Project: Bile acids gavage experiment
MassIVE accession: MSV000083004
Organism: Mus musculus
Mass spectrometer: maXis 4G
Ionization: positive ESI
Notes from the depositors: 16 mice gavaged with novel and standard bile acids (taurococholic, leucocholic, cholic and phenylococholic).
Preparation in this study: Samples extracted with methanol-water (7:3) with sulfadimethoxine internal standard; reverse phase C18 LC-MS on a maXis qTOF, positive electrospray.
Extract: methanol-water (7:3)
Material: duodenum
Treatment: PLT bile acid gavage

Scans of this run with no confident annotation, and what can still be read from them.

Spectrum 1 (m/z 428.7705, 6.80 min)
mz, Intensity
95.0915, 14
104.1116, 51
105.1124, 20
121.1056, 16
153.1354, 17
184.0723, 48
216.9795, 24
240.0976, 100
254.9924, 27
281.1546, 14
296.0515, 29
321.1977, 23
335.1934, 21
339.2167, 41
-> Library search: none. No confident formula.

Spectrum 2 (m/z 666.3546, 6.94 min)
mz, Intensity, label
228.0826, 60, C17H10N+
246.0950, 18, C8H17NNaO6+
272.0263, 9, 
290.0390, 29, C8H14NNaO7P+
308.0509, 16, 
326.0613, 27, 
341.3013, 22, 
443.2521, 26, 
461.2611, 100, 
462.2684, 24, 
505.3142, 9, 
546.3138, 14, 
630.3362, 35, 
666.3555, 47, C29H58NNaO12P+ precursor
-> C29H58NNaO12P+; most likely C29H58NO12P as [M+Na]+. No structure assigned. Likely class: Glycerophospholipids. Confidence 0.95.
Chance of each structure for C29H58NO12P [M+Na]+: CCCCCCCCCCCCCCCCCC(=O)OCC(O)COP(=O)(O)OCCNCC1(O)OCC(O)C(O)C1O: 18% | CCCCCCCCCCCCCCCCCC(=O)OCC(O)COP(=O)(O)OCCNC1OC(CO)C(O)C(O)C1O (in silico): 13% | CCCCCCCCCCCCCCCCCC(=O)OC(CO)COP(=O)(O)OCCNCC1(O)OCC(O)C(O)C1O: 6% | CCCCCCCCCCCCCCCCCC(=O)OCC(O)COP(=O)(O)OCCNC(C=O)C(O)C(O)C(O)CO (in silico): 3% | none of these: 60%

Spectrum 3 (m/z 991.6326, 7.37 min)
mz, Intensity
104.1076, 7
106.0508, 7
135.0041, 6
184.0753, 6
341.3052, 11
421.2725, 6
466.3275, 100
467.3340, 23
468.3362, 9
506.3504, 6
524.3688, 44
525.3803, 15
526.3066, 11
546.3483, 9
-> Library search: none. No confident formula. Small ions: 106.0508 C3H8NO3+, 104.1076 C5H14NO+.

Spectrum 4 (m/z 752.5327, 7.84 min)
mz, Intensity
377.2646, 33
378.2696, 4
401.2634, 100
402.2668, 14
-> Ion formula probably C43H77NO7P+. What was isolated is the M+2 isotope of that ion. Confidence 0.57.

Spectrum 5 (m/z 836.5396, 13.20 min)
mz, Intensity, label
120.9670, 8, 
146.9875, 18, 
184.0744, 29, C5H15NO4P+
207.9984, 100, 
341.3047, 9, C21H41O3+
398.2658, 11, C18H41NO6P+
575.5037, 7, C37H67O4+
649.5019, 18, C39H69O7+
650.5199, 9, 
651.5300, 23, 
652.5447, 14, C39H75NO4P+
653.5540, 14, C43H73O4+
747.5001, 8, 
834.5249, 17, 
-> Likely the lipid PS 40:6 (C46H78NO10P, [M+H]+). Another ion of the same compound would help confirm this. Confidence 0.71.
